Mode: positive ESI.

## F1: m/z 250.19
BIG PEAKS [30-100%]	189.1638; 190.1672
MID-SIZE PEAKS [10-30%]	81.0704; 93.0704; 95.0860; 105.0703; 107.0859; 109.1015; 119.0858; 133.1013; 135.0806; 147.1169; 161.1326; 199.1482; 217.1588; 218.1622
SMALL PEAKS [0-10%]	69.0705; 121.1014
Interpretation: Small ions: 161.1326 C12H17+, 135.0806 C9H11O+, 119.0858 C9H11+, 109.1015 C8H13+, 107.0859 C8H11+, 105.0703 C8H9+, 95.0860 C7H11+, 93.0704 C7H9+, 81.0704 C6H9+, 69.0705 C5H9+. tR 7.2 min.

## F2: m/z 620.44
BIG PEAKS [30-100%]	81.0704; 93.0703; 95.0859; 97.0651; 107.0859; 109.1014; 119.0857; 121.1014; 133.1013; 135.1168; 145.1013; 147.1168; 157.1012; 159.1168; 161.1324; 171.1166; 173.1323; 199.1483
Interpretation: Small ions: 173.1323 C13H17+, 171.1166 C13H15+, 161.1324 C12H17+, 157.1012 C12H13+, 119.0857 C9H11+, 109.1014 C8H13+, 107.0859 C8H11+, 97.0651 C6H9O+, 95.0859 C7H11+, 93.0703 C7H9+, 81.0704 C6H9+. tR 7.2 min.

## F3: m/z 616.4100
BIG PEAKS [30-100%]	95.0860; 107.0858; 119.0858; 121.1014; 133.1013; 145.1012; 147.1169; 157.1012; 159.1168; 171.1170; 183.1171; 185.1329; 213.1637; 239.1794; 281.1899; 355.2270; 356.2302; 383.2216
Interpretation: Small ions: 171.1170 C13H15+, 157.1012 C12H13+, 119.0858 C9H11+, 107.0858 C8H11+, 95.0860 C7H11+. tR 7.3 min.

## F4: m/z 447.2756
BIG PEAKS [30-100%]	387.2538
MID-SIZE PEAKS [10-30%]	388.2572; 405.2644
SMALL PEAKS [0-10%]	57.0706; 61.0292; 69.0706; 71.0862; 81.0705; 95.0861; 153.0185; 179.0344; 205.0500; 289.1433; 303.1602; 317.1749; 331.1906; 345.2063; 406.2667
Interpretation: No confident match or formula. tR 7.4 min.

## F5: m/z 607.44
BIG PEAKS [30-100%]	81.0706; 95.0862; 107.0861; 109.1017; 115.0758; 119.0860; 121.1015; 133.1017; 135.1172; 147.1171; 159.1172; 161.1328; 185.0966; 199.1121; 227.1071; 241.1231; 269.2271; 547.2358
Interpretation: Small ions: 161.1328 C12H17+, 119.0860 C9H11+, 115.0758 C6H11O2+, 109.1017 C8H13+, 107.0861 C8H11+, 95.0862 C7H11+, 81.0706 C6H9+. tR 7.5 min.

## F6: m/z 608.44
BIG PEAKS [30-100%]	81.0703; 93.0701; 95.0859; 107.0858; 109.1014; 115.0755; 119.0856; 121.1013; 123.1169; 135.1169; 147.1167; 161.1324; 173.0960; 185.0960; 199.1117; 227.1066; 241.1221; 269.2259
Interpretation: Small ions: 161.1324 C12H17+, 123.1169 C9H15+, 119.0856 C9H11+, 115.0755 C6H11O2+, 109.1014 C8H13+, 107.0858 C8H11+, 95.0859 C7H11+, 93.0701 C7H9+, 81.0703 C6H9+. tR 7.5 min.

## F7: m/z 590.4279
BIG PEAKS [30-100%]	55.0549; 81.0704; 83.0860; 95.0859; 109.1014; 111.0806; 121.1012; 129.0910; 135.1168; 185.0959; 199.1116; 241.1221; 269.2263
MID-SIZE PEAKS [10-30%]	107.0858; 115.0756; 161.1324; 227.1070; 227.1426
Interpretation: Small ions: 161.1324 C12H17+, 129.0910 C7H13O2+, 115.0756 C6H11O2+, 111.0806 C7H11O+, 109.1014 C8H13+, 107.0858 C8H11+, 95.0859 C7H11+, 83.0860 C6H11+, 81.0704 C6H9+, 55.0549 C4H7+. tR 7.5 min.

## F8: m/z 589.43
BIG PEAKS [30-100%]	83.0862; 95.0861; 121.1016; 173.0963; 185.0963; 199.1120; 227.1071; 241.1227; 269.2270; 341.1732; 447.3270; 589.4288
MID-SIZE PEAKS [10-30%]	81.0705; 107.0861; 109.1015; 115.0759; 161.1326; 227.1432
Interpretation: Small ions: 161.1326 C12H17+, 115.0759 C6H11O2+, 109.1015 C8H13+, 107.0861 C8H11+, 95.0861 C7H11+, 83.0862 C6H11+, 81.0705 C6H9+. tR 7.5 min.

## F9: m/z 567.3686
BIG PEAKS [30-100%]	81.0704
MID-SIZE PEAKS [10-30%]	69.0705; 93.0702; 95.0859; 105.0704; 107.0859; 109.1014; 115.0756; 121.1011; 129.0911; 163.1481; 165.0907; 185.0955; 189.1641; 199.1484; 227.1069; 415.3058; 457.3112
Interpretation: Small ions: 163.1481 C12H19+, 129.0911 C7H13O2+, 115.0756 C6H11O2+, 109.1014 C8H13+, 107.0859 C8H11+, 105.0704 C8H9+, 95.0859 C7H11+, 93.0702 C7H9+, 81.0704 C6H9+, 69.0705 C5H9+. tR 7.5 min.

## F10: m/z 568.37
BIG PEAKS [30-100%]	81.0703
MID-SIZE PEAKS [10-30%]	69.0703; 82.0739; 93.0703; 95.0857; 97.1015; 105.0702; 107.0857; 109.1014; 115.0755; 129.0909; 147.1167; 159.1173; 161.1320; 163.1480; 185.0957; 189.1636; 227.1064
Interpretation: Small ions: 163.1480 C12H19+, 161.1320 C12H17+, 115.0755 C6H11O2+, 109.1014 C8H13+, 107.0857 C8H11+, 105.0702 C8H9+, 97.1015 C7H13+, 95.0857 C7H11+, 93.0703 C7H9+, 81.0703 C6H9+, 69.0703 C5H9+. tR 7.5 min.

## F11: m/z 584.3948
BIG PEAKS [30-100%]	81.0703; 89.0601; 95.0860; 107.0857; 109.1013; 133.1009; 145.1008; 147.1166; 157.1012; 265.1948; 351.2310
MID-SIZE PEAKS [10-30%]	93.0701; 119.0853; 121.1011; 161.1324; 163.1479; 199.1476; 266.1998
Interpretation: Small ions: 163.1479 C12H19+, 161.1324 C12H17+, 157.1012 C12H13+, 119.0853 C9H11+, 109.1013 C8H13+, 107.0857 C8H11+, 95.0860 C7H11+, 93.0701 C7H9+, 89.0601 C4H9O2+, 81.0703 C6H9+. tR 7.5 min.

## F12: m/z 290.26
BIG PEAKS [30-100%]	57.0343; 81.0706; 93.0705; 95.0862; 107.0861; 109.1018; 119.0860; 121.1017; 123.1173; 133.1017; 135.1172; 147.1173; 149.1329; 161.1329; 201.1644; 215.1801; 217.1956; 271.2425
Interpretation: Small ions: 161.1329 C12H17+, 149.1329 C11H17+, 123.1173 C9H15+, 119.0860 C9H11+, 109.1018 C8H13+, 107.0861 C8H11+, 95.0862 C7H11+, 93.0705 C7H9+, 81.0706 C6H9+. tR 7.5 min.

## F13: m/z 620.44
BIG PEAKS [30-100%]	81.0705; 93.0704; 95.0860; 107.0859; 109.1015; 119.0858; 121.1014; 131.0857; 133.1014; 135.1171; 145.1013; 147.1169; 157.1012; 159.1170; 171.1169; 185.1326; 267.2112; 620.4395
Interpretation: Small ions: 171.1169 C13H15+, 157.1012 C12H13+, 131.0857 C10H11+, 119.0858 C9H11+, 109.1015 C8H13+, 107.0859 C8H11+, 95.0860 C7H11+, 93.0704 C7H9+, 81.0705 C6H9+. tR 7.6 min.

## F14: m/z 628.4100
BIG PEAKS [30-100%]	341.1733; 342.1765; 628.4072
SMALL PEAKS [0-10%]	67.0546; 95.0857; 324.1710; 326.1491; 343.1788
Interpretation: No confident match or formula. tR 7.7 min.

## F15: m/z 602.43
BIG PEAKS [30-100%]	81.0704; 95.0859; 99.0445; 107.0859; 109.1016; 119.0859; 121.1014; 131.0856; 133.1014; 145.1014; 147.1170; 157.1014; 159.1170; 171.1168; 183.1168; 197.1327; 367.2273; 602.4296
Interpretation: Small ions: 171.1168 C13H15+, 157.1014 C12H13+, 131.0856 C10H11+, 119.0859 C9H11+, 109.1016 C8H13+, 107.0859 C8H11+, 99.0445 C5H7O2+, 95.0859 C7H11+, 81.0704 C6H9+. tR 7.7 min.

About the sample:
Sample origin: Euphorbiaceae
MS platform: Q-Exactive Plus
Preparation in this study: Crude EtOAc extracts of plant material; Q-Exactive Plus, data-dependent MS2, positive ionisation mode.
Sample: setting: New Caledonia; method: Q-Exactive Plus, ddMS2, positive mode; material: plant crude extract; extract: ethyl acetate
Title: New Caledonian Euphorbiaceae part1
Keywords: euphorbiaceae, new-caledonia
